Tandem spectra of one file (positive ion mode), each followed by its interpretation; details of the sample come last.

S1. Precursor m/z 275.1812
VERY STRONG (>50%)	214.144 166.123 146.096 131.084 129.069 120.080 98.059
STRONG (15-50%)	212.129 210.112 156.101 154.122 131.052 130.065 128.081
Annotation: No confident formula. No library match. RT 274 s.

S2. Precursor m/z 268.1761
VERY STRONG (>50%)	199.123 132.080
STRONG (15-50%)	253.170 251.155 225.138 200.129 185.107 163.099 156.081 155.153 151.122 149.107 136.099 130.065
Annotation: Low-mass fragments fit 155.153 C9H19N2+. Candidate ion formulas, none certain: C17H22N3+ (score 0.09, explains 90%). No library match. RT 327 s.

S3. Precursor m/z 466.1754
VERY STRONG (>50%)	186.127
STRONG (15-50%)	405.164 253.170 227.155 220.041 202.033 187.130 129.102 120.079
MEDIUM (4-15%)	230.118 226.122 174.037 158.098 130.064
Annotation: No confident formula. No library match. RT 302 s.

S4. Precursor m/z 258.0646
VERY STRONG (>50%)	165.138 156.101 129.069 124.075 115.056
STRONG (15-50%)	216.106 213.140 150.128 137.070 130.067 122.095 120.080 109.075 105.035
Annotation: No confident formula. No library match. RT 271 s.

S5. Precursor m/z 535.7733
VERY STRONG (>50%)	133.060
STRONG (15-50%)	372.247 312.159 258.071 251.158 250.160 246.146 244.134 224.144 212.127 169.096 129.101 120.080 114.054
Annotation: No confident formula. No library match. RT 264 s.

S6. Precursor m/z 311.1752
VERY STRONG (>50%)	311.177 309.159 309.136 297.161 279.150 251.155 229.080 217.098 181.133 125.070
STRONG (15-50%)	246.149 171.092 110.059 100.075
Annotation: Mass differences fit CH4O to 279.150, C2H4O2 to 251.155. Candidate ion formulas, none certain: C19H23N2O2+ (score 0.19, explains 85%). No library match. RT 297 s.

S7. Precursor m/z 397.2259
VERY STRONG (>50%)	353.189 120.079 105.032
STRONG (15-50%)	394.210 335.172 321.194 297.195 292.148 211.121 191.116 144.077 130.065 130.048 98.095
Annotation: Low-mass fragments fit 98.095 C6H12N+. No confident formula. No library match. RT 319 s.

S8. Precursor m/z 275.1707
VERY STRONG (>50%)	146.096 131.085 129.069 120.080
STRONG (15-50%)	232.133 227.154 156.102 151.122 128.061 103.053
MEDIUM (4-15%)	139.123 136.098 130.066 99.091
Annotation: Low-mass fragments fit 99.091 C5H11N2+. Candidate ion formulas, none certain: C16H23N2O2+ (score 0.46, explains 97%). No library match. RT 307 s.

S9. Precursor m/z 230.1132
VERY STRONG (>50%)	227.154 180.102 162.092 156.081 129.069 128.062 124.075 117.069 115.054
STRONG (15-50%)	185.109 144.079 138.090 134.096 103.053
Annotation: No confident formula. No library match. RT 286 s.

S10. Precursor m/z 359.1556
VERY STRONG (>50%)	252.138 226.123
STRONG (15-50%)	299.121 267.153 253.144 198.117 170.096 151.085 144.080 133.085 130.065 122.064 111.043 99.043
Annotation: Likely formula C19H22N2O5 ([M+H]+, ion C19H23N2O5+). (p = 0.74). RT 314 s.
Assigned peaks: m/z 99.043 C5H7O2+; m/z 111.043 C6H7O2+; m/z 130.065 C9H8N+; m/z 151.085 C8H11N2O+; m/z 170.096 C12H12N+ loss of C7H11NO5; m/z 226.123 C15H16NO+ loss of C4H7NO4; m/z 252.138 C17H18NO+ loss of C2H5NO4
Ranked candidates for C19H22N2O5 [M+H]+: 0.43 O=C(O)CC1CCN(C(=O)C(=O)O)CC1CC1=NCCc2ccccc21; 0.57 none of these

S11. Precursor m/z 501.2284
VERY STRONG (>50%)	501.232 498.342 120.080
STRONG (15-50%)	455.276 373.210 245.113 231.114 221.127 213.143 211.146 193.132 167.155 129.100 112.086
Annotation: Low-mass fragments fit 167.155 C10H19N2+. No confident formula. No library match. RT 263 s.

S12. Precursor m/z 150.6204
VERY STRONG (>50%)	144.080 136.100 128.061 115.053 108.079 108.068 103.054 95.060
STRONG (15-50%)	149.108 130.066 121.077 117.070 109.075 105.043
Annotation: No confident formula. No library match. RT 262 s.

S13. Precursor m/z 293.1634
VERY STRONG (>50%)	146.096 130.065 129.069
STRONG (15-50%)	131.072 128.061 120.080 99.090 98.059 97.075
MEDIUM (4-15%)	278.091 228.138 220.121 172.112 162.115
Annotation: Candidate ion formulas, none certain: C19H21N2O+ (score 0.82, explains 90%). The first would be C19H20N2O as [M+H]+. If C19H21N2O+: main product ions: 228.138 C15H18NO+, 172.112 C12H14N+, 146.096 C10H12N+, 130.065 C9H8N+, 120.080 C8H10N+, 99.090 C5H11N2+, 98.059 C5H8NO+, 97.075 C5H9N2+. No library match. RT 322 s.

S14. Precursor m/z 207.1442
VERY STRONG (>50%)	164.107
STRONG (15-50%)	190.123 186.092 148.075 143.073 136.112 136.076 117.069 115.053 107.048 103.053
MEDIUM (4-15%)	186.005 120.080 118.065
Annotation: No confident formula. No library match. RT 292 s.

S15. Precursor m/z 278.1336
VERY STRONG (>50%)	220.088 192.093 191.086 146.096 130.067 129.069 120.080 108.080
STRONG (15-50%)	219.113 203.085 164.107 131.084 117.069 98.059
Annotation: Ion formula probably C15H20NO4+. A better scan would help confirm this. (p = 0.89). RT 265 s.
Assigned peaks: m/z 98.059 C5H8NO+ loss of C10H12O3; m/z 108.080 C7H10N+ loss of C8H10O4; m/z 117.069 C9H9+ loss of C6H11NO4; m/z 120.080 C8H10N+ loss of C7H10O4; m/z 131.084 C10H11+ loss of C5H9NO4; m/z 146.096 C10H12N+ loss of C5H8O4; m/z 164.107 C10H14NO+ loss of C5H6O3

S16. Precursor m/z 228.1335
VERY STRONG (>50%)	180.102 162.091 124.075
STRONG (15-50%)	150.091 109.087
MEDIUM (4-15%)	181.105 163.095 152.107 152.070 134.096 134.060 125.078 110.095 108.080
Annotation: Low-mass fragments fit 134.096 C9H12N+. Candidate ion formulas, none certain: C10H18N3O3+ (score 0.25, explains 90%). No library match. RT 276 s.

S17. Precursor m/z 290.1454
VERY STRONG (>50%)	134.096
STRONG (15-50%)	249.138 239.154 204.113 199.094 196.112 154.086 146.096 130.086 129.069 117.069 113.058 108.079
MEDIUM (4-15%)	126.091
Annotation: Candidate ion formulas, none certain: C15H20N3O3+ (score 0.61, explains 86%). The first would be C15H19N3O3 as [M+H]+. If C15H20N3O3+: fragments: 204.113 C11H14N3O+, 196.112 C14H14N+, 154.086 C8H12NO2+, 146.096 C10H12N+, 134.096 C9H12N+, 130.086 C6H12NO2+, 126.091 C7H12NO+, 117.069 C9H9+, 108.079 C7H10N+. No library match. RT 279 s.

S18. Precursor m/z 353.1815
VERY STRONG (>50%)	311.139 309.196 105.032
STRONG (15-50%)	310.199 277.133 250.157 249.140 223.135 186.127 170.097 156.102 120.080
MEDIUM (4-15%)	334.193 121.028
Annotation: No confident formula. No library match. RT 301 s.

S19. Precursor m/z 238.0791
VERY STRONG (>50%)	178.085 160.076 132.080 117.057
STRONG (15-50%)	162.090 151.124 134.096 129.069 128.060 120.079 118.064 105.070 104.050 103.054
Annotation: Candidate ion formulas, none certain: C10H12N3O4+ (score 0.14, explains 88%). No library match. RT 326 s.

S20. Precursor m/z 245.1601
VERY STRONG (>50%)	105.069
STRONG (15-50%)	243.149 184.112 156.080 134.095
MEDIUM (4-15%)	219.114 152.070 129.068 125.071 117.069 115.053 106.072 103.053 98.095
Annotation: Low-mass fragments fit 98.095 C6H12N+. No confident formula. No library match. RT 297 s.

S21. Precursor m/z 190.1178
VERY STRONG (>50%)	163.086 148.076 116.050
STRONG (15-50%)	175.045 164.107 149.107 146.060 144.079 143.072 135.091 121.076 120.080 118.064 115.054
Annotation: No confident formula. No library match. RT 289 s.

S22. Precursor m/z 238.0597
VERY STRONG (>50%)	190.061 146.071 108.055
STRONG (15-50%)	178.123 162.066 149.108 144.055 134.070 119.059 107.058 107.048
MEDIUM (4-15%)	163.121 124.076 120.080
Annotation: Likely formula C10H11N3O2S ([M+H]+, ion C10H12N3O2S+). (p = 0.75). RT 238 s.
Assigned peaks: m/z 107.048 C7H7O+ loss of C3H5N3OS; m/z 107.058 C6H7N2+ loss of C4H5NO2S; m/z 108.055 C5H6N3+ loss of C5H6O2S; m/z 119.059 C7H7N2+ loss of C3H5NO2S; m/z 120.080 C8H10N+ loss of C2H2N2O2S; m/z 124.076 C7H10NO+ loss of C3H2N2OS; m/z 134.070 C7H8N3+ loss of C3H4O2S; m/z 144.055 C8H6N3+ loss of C2H6O2S; m/z 146.071 C8H8N3+ loss of C2H4O2S; m/z 162.066 C8H8N3O+ loss of C2H4OS; m/z 190.061 C9H8N3O2+ loss of CH4S

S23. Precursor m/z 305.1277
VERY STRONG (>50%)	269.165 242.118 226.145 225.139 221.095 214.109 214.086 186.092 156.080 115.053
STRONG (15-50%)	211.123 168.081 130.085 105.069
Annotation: Candidate ion formulas, none certain: C19H17N2O2+ (score 0.17, explains 89%). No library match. RT 308 s.

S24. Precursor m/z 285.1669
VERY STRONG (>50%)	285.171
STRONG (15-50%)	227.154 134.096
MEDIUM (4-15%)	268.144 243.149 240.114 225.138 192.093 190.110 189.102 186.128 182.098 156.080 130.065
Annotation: Candidate ion formulas, none certain: C16H21N4O+ (score 0.41, explains 87%). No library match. RT 299 s.

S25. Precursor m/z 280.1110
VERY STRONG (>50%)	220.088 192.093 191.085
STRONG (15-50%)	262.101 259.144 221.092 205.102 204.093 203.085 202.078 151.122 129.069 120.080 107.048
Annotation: Ion formula probably C12H19NNaO5+. This ion alone may not settle the call. Some main peaks are unassigned, so the spectrum may be mixed. RT 325 s.

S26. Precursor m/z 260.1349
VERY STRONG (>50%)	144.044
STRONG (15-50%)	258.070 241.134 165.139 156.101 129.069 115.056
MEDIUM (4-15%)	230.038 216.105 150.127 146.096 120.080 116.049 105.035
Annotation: Low-mass fragments fit 165.139 C10H17N2+. No confident formula. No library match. RT 262 s.

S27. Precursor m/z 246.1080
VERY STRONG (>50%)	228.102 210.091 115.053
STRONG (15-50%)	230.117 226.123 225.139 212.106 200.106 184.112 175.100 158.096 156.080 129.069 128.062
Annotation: Candidate ion formulas, none certain: C14H16NO3+ (score 0.63, explains 87%). The first would be C14H15NO3 as [M+H]+. If C14H16NO3+: fragments: 228.102 C14H14NO2+, 210.091 C14H12NO+, 200.106 C13H14NO+, 184.112 C13H14N+, 158.096 C11H12N+, 156.080 C11H10N+, 115.053 C9H7+. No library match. RT 282 s.

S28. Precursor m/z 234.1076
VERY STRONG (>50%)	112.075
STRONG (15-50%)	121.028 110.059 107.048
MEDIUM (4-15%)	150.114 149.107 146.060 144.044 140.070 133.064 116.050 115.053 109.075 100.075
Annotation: Ion formula probably C11H17NNaO3+. This ion alone may not settle the call. (p = 0.57). RT 294 s.
Assigned peaks: m/z 100.075 C5H10NO+ loss of C6H7NaO2; m/z 107.048 C7H7O+ loss of C4H10NNaO2; m/z 110.059 C6H8NO+ loss of C5H9NaO2; m/z 112.075 C6H10NO+ loss of C5H7NaO2; m/z 115.053 C9H7+ loss of C2H10NNaO3; m/z 116.050 C8H6N+ loss of C3H11NaO3; m/z 121.028 C7H5O2+ loss of C4H12NNaO; m/z 133.064 C9H9O+ loss of C2H8NNaO2; m/z 140.070 C7H10NO2+ loss of C4H7NaO; m/z 146.060 C9H8NO+ loss of C2H9NaO2

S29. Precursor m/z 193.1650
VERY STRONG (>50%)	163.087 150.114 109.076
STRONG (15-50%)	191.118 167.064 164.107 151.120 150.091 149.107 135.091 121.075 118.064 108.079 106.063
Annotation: No confident formula. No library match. RT 303 s.

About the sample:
Organism: Photorhabdus or Xenorhabdus
Instrument: impact
Preparation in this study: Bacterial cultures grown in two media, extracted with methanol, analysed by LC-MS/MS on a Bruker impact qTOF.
Run details: method: Bruker impact qTOF LC-MS/MS; material: bacterial culture extract; extract: methanol
Title: PhotoXeno Thai screen
Repository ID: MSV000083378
